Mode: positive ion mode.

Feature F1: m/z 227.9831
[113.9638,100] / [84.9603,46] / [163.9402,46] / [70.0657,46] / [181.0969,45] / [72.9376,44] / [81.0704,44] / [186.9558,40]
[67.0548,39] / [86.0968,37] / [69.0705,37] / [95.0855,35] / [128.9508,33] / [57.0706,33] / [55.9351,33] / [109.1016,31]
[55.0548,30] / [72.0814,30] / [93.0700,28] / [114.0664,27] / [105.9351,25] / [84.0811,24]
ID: Likely iron adduct ion: FeC6H8N2O4+. A better scan would help confirm this. Observed at 6.4 min.

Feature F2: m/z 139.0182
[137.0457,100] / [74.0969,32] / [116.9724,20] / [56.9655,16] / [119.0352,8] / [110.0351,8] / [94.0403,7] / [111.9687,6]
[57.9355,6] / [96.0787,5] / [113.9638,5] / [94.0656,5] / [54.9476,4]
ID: Reads as inorganic or metal-containing ion. A better scan would help confirm this. Observed at 6.4 min.

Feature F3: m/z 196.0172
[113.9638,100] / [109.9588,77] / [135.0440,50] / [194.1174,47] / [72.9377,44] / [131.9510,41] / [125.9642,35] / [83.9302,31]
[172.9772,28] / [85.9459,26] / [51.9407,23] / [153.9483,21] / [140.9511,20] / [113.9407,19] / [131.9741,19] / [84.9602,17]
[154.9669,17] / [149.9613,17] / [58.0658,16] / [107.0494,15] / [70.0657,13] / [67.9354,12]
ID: Reads as inorganic or metal-containing ion. Observed at 6.4 min.

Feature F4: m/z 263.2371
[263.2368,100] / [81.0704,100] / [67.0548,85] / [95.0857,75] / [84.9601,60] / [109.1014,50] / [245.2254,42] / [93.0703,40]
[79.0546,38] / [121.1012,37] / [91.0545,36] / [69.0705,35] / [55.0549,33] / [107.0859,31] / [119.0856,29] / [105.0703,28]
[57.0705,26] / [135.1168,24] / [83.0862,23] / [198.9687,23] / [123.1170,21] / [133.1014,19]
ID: Small ions: 135.1168 C10H15+, 133.1014 C10H13+, 123.1170 C9H15+, 121.1012 C9H13+, 119.0856 C9H11+, 109.1014 C8H13+, 107.0859 C8H11+, 105.0703 C8H9+, 95.0857 C7H11+, 93.0703 C7H9+, 91.0545 C7H7+, 83.0862 C6H11+, 81.0704 C6H9+, 79.0546 C6H7+, 69.0705 C5H9+, 67.0548 C5H7+, 57.0705 C4H9+, 55.0549 C4H7+. Commonly read as 91.0545 (benzyl or tropylium), though other structures fit. Formula: undetermined. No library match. Observed at 6.4 min.

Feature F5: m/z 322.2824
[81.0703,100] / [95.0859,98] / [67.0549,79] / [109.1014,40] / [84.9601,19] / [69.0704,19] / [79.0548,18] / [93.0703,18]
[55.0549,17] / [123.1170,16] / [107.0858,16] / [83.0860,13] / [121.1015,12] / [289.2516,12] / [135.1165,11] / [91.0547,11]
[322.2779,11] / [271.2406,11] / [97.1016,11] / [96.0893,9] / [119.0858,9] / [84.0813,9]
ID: Small ions: 121.1015 C9H13+, 119.0858 C9H11+, 109.1014 C8H13+, 107.0858 C8H11+, 97.1016 C7H13+, 95.0859 C7H11+, 93.0703 C7H9+, 91.0547 C7H7+, 84.0813 C5H10N+, 83.0860 C6H11+, 81.0703 C6H9+, 79.0548 C6H7+, 69.0704 C5H9+, 67.0549 C5H7+, 55.0549 C4H7+. Formula: undetermined. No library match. Observed at 6.4 min.

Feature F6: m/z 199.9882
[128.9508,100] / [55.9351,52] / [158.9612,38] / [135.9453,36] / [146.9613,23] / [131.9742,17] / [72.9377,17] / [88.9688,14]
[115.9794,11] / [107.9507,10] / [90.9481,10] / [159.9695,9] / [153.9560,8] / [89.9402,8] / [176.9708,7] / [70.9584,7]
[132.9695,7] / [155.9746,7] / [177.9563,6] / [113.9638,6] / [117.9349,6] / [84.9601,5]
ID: Reads as inorganic or metal-containing ion. Observed at 6.4 min.

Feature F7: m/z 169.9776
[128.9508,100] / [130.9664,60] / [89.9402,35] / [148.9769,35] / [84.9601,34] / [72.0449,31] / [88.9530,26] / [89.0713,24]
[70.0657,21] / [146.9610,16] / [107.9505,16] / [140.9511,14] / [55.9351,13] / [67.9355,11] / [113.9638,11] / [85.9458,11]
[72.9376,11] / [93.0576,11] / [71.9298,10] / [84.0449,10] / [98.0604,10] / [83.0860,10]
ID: Reads as inorganic or metal-containing ion. Observed at 6.4 min.

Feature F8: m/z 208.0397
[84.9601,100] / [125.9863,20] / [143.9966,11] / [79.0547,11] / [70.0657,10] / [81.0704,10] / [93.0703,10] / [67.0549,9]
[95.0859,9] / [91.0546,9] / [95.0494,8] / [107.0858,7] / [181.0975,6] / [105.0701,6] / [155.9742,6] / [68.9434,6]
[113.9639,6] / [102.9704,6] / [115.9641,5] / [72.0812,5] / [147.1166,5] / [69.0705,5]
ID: Reads as inorganic or metal-containing ion. A better scan would help confirm this. Observed at 6.4 min.

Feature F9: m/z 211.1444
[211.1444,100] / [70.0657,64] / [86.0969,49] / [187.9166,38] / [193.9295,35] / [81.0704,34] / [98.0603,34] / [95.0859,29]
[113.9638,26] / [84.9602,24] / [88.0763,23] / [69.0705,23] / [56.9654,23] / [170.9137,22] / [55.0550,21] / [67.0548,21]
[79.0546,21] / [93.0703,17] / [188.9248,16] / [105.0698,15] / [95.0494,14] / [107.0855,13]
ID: Best ion formula, uncertain: C11H19N2O2+. Observed at 6.4 min.
Assigned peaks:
- 55.0550 C4H7+
- 67.0548 C5H7+
- 69.0705 C5H9+
- 70.0657 C4H8N+
- 79.0546 C6H7+
- 81.0704 C6H9+
- 86.0969 C5H12N+
- 88.0763 C4H10NO+
- 93.0703 C7H9+
- 95.0494 C6H7O+
- 95.0859 C7H11+
- 98.0603 C5H8NO+
- 105.0698 C8H9+
- 107.0855 C8H11+
- 211.1444 precursor

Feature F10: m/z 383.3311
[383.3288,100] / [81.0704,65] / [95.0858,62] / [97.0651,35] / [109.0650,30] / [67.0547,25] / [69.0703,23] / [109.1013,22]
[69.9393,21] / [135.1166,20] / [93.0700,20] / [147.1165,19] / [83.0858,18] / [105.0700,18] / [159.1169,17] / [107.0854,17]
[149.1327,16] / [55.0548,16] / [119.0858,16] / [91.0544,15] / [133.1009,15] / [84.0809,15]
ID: Small ions: 159.1169 C12H15+, 149.1327 C11H17+, 147.1165 C11H15+, 135.1166 C10H15+, 133.1009 C10H13+, 119.0858 C9H11+, 109.1013 C8H13+, 109.0650 C7H9O+, 107.0854 C8H11+, 105.0700 C8H9+, 97.0651 C6H9O+, 95.0858 C7H11+, 93.0700 C7H9+, 91.0544 C7H7+, 84.0809 C5H10N+, 83.0858 C6H11+, 81.0704 C6H9+, 69.0703 C5H9+, 67.0547 C5H7+, 55.0548 C4H7+. Commonly read as 91.0544 (benzyl or tropylium), 84.0809 (lysine or pipecolate immonium), though other structures fit. Formula: undetermined. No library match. Observed at 6.4 min.

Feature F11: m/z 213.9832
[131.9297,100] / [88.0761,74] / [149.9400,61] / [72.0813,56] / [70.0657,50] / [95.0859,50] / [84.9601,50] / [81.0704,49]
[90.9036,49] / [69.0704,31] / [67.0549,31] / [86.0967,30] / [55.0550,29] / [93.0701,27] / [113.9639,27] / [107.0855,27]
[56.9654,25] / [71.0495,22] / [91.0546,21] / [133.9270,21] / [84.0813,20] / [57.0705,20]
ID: Reads as inorganic or metal-containing ion. A better scan would help confirm this. Observed at 6.5 min.

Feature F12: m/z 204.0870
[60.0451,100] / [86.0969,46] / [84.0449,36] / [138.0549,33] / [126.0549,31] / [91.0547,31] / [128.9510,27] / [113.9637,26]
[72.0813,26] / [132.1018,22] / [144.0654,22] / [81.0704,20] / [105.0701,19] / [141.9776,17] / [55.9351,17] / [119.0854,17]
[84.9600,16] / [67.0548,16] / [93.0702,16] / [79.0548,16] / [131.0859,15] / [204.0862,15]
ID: Best ion formula, uncertain: C8H14NO5+. Observed at 6.5 min.
Assigned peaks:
- 60.0451 C2H6NO+
- 67.0548 C5H7+
- 72.0813 C4H10N+
- 79.0548 C6H7+
- 81.0704 C6H9+
- 84.0449 C4H6NO+
- 86.0969 C5H12N+
- 91.0547 C7H7+
- 93.0702 C7H9+
- 126.0549 C6H8NO2+ (loss of C2H6O3)
- 132.1018 C6H14NO2+ (loss of C2O3)
- 138.0549 C7H8NO2+ (loss of CH6O3)
- 144.0654 C6H10NO3+ (loss of C2H4O2)
- 204.0862 precursor

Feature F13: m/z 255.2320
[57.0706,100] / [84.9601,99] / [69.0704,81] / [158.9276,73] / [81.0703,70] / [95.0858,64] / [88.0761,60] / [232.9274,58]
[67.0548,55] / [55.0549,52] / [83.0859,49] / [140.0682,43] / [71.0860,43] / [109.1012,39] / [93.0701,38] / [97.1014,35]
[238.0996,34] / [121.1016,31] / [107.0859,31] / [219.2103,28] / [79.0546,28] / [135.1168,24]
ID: Mass differences fit 2 H2O to 219.2103. Small ions: 109.1012 C8H13+, 97.1014 C7H13+, 95.0858 C7H11+, 83.0859 C6H11+, 81.0703 C6H9+, 71.0860 C5H11+, 69.0704 C5H9+, 67.0548 C5H7+, 57.0706 C4H9+, 55.0549 C4H7+. Formula: undetermined. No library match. Observed at 6.5 min.

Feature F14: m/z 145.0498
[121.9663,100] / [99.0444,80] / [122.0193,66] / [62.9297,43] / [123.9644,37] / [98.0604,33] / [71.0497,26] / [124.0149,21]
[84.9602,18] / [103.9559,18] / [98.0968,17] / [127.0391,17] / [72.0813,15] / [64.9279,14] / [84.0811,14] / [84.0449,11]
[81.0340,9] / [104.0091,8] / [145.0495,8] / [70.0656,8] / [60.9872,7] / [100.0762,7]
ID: Mass differences fit H2O to 127.0391, CH2O2 to 99.0444, C2H2O3 to 71.0497. Small ions: 99.0444 C5H7O2+, 84.0449 C4H6NO+, 81.0340 C5H5O+, 71.0497 C4H7O+. Formula: undetermined. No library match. Observed at 6.5 min.

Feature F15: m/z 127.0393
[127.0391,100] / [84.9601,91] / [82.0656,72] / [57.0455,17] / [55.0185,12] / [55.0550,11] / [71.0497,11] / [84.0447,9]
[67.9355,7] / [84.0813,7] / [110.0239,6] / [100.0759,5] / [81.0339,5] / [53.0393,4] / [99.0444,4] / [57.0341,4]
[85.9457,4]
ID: Best ion formula, uncertain: C6H7O3+. Another ion of the same compound would help confirm this. Much of the strong signal is not assigned to this ion. Observed at 6.5 min.

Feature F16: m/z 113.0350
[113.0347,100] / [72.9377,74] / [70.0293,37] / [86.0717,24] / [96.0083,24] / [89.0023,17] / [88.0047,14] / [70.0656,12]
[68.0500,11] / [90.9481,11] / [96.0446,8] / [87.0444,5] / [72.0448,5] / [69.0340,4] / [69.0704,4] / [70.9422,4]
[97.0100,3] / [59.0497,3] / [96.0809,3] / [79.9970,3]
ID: Ion formula C4H5N2O2+; adduct and structure open. Much of the strong signal is not assigned to this ion. Observed at 6.5 min.

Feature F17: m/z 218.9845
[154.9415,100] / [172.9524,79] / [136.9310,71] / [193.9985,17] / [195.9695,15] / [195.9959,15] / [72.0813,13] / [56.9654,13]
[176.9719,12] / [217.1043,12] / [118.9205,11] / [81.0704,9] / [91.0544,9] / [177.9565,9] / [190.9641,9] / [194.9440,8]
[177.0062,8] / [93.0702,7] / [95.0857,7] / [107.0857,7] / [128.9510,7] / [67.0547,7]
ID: Reads as inorganic or metal-containing ion. A better scan would help confirm this. Observed at 6.5 min.

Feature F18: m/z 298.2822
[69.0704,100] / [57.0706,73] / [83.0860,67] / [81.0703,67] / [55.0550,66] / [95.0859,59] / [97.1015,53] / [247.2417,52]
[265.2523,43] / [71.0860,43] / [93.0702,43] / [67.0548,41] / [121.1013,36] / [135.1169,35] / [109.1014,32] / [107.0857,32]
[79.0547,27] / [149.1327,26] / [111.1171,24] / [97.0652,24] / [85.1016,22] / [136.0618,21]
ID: Small ions: 97.1015 C7H13+, 97.0652 C6H9O+, 95.0859 C7H11+, 93.0702 C7H9+, 85.1016 C6H13+, 83.0860 C6H11+, 81.0703 C6H9+, 79.0547 C6H7+, 71.0860 C5H11+, 69.0704 C5H9+, 67.0548 C5H7+, 57.0706 C4H9+, 55.0550 C4H7+. Formula: undetermined. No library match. Observed at 6.5 min.

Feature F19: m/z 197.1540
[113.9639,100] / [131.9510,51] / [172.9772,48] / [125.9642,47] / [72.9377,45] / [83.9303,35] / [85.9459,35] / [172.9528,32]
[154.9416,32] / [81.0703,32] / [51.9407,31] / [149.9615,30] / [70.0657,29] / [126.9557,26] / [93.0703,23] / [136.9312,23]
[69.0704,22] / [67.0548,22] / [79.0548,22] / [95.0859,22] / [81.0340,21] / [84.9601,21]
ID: Small ions: 95.0859 C7H11+, 93.0703 C7H9+, 81.0703 C6H9+, 81.0340 C5H5O+, 79.0548 C6H7+, 69.0704 C5H9+, 67.0548 C5H7+. Formula: undetermined. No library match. Observed at 6.5 min.

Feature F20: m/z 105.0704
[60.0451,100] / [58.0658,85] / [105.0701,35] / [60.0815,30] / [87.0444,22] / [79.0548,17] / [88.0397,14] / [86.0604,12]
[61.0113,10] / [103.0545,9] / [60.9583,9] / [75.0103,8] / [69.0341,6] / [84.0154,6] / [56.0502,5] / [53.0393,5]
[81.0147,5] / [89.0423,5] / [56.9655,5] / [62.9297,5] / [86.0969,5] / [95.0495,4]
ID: Best ion formula, uncertain: C8H9+. Possibly formed in the source. Much of the strong signal is not assigned to this ion. Observed at 6.5 min.

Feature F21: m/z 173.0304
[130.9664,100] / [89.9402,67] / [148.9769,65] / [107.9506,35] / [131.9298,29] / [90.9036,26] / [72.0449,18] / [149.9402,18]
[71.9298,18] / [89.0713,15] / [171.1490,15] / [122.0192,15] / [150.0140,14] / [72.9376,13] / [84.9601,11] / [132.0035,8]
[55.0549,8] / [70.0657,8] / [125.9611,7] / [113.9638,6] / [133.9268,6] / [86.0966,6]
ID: Reads as inorganic or metal-containing ion. Observed at 6.6 min.

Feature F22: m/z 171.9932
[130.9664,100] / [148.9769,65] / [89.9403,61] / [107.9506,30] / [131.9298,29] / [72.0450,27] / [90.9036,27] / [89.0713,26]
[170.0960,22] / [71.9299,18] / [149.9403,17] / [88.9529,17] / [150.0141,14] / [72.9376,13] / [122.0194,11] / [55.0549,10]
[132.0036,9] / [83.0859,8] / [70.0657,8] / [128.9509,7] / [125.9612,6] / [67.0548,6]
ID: Reads as inorganic or metal-containing ion. Observed at 6.6 min.

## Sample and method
Species: Mus musculus
Mass spectrometer: Q Exactive Plus
Study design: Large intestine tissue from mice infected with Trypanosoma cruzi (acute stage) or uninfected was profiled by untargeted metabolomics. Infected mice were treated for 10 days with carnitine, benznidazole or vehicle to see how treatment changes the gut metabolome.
Sample: time: 10 days of treatment; material: large intestine tissue; treatment: vehicle; intestine segment position: B; health: acute Chagas disease (T. cruzi infected)
Data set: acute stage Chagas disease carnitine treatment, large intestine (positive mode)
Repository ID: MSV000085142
